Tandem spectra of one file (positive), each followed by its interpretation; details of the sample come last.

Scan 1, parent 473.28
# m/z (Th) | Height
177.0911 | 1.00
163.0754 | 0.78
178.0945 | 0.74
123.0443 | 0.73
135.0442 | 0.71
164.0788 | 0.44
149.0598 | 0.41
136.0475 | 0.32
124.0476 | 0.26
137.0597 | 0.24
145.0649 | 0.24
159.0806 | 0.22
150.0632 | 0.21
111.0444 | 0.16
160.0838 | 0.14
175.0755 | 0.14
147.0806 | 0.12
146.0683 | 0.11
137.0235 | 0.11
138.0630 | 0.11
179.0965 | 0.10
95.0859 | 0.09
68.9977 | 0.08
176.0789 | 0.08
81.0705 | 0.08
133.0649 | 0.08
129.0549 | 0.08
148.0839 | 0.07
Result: Low-mass fragments fit 129.0549 C6H9O3+, 123.0443 C7H7O2+, 111.0444 C6H7O2+, 95.0859 C7H11+, 81.0705 C6H9+. No confident formula. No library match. Retention 464 s.

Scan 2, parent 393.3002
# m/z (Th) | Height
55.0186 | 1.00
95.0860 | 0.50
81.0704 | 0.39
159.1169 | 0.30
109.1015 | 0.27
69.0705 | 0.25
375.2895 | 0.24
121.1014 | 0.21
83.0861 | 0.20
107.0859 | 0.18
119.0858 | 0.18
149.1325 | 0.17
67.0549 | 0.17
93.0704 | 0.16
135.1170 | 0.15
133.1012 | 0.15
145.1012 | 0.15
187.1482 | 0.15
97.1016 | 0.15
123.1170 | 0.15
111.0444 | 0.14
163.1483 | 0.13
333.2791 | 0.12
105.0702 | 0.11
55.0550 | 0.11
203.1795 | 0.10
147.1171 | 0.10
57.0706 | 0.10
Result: Low-mass fragments fit 163.1483 C12H19+, 159.1169 C12H15+, 149.1325 C11H17+, 145.1012 C11H13+, 119.0858 C9H11+, 111.0444 C6H7O2+, 109.1015 C8H13+, 107.0859 C8H11+, 105.0702 C8H9+, 97.1016 C7H13+, 95.0860 C7H11+, 93.0704 C7H9+, 83.0861 C6H11+, 81.0704 C6H9+, 69.0705 C5H9+, 67.0549 C5H7+. No confident formula. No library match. Retention 464 s.

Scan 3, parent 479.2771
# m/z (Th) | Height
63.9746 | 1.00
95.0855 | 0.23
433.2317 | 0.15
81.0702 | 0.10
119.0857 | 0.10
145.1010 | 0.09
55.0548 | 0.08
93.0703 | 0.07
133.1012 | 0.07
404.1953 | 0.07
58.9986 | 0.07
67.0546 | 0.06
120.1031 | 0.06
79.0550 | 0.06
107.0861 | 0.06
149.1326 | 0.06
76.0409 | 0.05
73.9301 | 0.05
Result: Low-mass fragments fit 149.1326 C11H17+, 145.1010 C11H13+, 119.0857 C9H11+, 107.0861 C8H11+, 95.0855 C7H11+, 93.0703 C7H9+, 81.0702 C6H9+, 67.0546 C5H7+, 55.0548 C4H7+. No confident formula. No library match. Retention 465 s.

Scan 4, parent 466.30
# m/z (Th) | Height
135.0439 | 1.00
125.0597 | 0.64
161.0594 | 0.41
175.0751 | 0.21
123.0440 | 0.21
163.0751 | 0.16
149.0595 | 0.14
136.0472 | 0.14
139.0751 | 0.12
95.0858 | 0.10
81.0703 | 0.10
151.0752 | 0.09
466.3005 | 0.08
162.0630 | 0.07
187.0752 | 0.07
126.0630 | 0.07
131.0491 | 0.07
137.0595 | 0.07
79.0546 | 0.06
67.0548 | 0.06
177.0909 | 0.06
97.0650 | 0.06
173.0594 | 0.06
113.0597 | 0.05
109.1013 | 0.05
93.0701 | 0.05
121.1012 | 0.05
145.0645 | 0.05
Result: Low-mass fragments fit 125.0597 C7H9O2+, 123.0440 C7H7O2+, 113.0597 C6H9O2+, 109.1013 C8H13+, 97.0650 C6H9O+, 95.0858 C7H11+, 93.0701 C7H9+, 81.0703 C6H9+, 79.0546 C6H7+, 67.0548 C5H7+. No confident formula. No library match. Retention 466 s.

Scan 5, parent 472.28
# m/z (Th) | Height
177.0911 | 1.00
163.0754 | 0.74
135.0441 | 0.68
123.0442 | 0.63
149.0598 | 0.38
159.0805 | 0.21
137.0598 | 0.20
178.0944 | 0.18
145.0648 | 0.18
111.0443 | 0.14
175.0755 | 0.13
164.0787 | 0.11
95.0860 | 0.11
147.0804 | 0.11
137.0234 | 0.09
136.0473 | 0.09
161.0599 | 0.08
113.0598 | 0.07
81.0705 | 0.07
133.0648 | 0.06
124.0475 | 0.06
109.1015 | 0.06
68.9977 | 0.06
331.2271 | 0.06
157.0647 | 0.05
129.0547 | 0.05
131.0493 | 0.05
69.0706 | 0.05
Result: Low-mass fragments fit 129.0547 C6H9O3+, 123.0442 C7H7O2+, 113.0598 C6H9O2+, 111.0443 C6H7O2+, 109.1015 C8H13+, 95.0860 C7H11+, 81.0705 C6H9+, 69.0706 C5H9+. No confident formula. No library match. Retention 467 s.

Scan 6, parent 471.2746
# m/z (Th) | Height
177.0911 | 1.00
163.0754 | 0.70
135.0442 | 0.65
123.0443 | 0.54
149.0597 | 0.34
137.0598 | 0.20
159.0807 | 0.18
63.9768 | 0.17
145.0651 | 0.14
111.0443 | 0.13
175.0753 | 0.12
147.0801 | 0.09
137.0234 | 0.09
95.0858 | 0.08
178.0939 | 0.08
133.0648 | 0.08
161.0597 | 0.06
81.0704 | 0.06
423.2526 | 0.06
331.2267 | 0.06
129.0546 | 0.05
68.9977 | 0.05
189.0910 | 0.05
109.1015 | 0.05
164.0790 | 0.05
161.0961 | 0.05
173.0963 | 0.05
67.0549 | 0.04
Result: Low-mass fragments fit 129.0546 C6H9O3+, 123.0443 C7H7O2+, 111.0443 C6H7O2+, 109.1015 C8H13+, 95.0858 C7H11+, 81.0704 C6H9+. No confident formula. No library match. Retention 467 s.

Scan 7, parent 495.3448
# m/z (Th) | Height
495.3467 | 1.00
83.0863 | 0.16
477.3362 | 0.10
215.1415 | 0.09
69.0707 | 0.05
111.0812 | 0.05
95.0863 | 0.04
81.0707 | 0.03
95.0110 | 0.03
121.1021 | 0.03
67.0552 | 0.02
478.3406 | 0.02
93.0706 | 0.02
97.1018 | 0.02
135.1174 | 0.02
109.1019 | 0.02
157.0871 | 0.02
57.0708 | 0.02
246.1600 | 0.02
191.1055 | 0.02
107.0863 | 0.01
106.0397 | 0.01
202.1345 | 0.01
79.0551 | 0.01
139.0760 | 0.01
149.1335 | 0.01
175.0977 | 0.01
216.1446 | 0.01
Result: Low-mass fragments fit 139.0760 C8H11O2+, 111.0812 C7H11O+, 109.1019 C8H13+, 106.0397 C5H4N3+, 97.1018 C7H13+, 93.0706 C7H9+. No confident formula. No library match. Retention 469 s.

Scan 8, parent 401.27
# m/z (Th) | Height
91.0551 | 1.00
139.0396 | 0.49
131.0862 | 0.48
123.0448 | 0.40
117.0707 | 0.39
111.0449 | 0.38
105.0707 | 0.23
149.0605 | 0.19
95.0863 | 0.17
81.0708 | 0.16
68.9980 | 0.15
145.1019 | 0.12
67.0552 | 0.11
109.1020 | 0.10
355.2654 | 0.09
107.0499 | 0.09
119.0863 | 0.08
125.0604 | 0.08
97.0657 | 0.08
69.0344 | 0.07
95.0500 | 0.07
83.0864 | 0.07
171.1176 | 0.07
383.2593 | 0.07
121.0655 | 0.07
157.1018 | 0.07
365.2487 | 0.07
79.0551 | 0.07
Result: Low-mass fragments fit 171.1176 C13H15+, 157.1018 C12H13+, 145.1019 C11H13+, 139.0396 C7H7O3+, 131.0862 C10H11+, 125.0604 C7H9O2+, 121.0655 C8H9O+, 119.0863 C9H11+, 107.0499 C7H7O+. No confident formula. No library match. Retention 469 s.

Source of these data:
Species: Euphorbiaceae
MS platform: Q-Exactive Plus
Preparation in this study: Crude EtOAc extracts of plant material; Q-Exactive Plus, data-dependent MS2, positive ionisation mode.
Extract: ethyl acetate
Setting: New Caledonia
Method: Q-Exactive Plus, ddMS2, positive mode
Material: plant crude extract
Data set: New Caledonian Euphorbiaceae part1
